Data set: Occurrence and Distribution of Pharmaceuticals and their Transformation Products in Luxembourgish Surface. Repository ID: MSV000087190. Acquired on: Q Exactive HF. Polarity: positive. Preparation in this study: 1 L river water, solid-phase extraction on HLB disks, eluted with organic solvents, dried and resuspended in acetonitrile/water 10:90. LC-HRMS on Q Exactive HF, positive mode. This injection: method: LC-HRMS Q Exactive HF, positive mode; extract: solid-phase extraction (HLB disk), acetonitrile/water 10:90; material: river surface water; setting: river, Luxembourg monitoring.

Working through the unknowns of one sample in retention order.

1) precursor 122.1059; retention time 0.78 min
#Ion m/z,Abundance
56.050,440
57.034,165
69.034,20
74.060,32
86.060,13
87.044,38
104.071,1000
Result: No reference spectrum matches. No confident formula.

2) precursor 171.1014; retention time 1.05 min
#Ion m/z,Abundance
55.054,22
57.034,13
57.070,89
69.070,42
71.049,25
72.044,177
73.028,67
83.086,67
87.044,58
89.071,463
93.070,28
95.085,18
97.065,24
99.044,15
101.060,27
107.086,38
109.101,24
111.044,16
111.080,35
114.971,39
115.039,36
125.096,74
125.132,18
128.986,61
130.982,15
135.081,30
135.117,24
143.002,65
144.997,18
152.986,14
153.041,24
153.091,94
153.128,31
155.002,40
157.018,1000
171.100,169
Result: Best ion formula, uncertain: C9H15O3+. Another ion of the same compound would help confirm this.

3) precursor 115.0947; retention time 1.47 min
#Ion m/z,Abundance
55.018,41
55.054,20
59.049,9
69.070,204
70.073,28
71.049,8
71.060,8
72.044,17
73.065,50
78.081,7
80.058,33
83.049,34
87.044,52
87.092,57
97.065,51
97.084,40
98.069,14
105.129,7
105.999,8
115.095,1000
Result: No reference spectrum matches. No confident formula. Mass differences fit H2O to 97.084, H2O + NH3 to 80.058.

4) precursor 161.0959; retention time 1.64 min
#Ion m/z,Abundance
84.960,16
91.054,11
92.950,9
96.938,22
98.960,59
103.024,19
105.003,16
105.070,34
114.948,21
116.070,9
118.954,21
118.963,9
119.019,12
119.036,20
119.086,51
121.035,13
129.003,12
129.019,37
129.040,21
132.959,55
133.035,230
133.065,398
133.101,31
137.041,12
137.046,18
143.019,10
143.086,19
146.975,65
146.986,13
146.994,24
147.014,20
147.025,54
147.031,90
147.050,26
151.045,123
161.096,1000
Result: Ion formula C11H13O+; adduct and structure open.

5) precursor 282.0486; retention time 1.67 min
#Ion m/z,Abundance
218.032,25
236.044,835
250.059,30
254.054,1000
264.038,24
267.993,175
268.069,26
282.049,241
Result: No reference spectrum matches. Tentative formulas, best first: C7H13N3O7P+, score 0.32; C12H9N3NaO4+, score 0.21; C8H13ClN3O6+, score 0.14. Mass differences fit CO to 254.054, CH2O2 to 236.044.

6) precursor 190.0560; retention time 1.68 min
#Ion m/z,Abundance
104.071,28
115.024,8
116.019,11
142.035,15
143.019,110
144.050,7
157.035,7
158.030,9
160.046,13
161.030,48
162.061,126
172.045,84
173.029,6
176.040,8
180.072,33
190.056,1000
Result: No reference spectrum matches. No confident formula. Mass differences fit H2O to 172.045, CO to 162.061, CH2O to 160.046.

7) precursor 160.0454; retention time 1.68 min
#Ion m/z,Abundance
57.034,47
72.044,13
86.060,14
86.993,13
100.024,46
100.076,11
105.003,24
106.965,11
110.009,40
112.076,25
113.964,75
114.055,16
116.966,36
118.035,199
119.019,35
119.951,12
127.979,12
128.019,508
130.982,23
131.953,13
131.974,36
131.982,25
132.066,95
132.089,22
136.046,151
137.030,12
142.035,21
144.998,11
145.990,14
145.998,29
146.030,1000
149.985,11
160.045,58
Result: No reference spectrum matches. No confident formula. Mass differences fit CH4O to 128.019, C2H2O to 118.035.

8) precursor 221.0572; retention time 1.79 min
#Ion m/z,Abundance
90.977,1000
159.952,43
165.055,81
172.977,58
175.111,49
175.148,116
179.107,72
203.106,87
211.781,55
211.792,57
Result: Ion formula C10H14KO3+; adduct and structure open. Another ion of the same compound would help confirm this.

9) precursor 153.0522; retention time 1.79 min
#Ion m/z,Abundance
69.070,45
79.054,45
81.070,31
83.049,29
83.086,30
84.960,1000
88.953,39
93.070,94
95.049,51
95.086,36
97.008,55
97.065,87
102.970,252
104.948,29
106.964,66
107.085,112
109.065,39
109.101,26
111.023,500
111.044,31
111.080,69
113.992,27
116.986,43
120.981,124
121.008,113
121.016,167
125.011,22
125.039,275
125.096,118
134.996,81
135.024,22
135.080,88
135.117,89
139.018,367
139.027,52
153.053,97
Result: Best ion formula, uncertain: C6H10NaO3+. Another ion of the same compound would help confirm this. Some main peaks are unassigned, so the spectrum may be mixed.

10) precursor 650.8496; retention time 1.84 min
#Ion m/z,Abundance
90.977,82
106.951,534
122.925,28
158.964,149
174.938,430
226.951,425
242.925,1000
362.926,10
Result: Reads as inorganic or metal-containing ion. Estimated probability 0.80.

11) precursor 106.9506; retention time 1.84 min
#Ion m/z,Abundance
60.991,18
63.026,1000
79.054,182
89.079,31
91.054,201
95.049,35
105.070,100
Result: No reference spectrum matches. No confident formula.

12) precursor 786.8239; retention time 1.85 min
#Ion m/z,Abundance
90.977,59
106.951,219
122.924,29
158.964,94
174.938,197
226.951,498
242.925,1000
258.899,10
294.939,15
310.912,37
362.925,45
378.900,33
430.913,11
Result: Probably not a sample metabolite as such: salt cluster ion, C11H7O18F6Na9K+. Estimated probability 0.91.

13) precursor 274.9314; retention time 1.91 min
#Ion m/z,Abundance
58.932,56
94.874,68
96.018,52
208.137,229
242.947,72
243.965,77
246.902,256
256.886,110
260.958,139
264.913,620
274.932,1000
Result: Reads as inorganic or metal-containing ion. Estimated probability 0.65.

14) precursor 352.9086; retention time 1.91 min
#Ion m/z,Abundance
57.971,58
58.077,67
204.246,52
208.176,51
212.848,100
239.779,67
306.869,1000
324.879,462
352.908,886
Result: Reads as inorganic or metal-containing ion. Estimated probability 0.65.

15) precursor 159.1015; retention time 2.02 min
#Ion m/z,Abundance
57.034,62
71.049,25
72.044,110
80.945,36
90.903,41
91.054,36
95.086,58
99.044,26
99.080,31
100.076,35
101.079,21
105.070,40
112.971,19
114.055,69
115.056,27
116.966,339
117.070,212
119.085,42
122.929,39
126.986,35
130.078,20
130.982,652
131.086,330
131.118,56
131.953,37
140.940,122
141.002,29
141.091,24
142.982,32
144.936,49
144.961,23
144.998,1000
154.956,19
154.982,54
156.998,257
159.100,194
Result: Ion formula C8H15O3+; adduct and structure open. Another ion of the same compound would help confirm this.
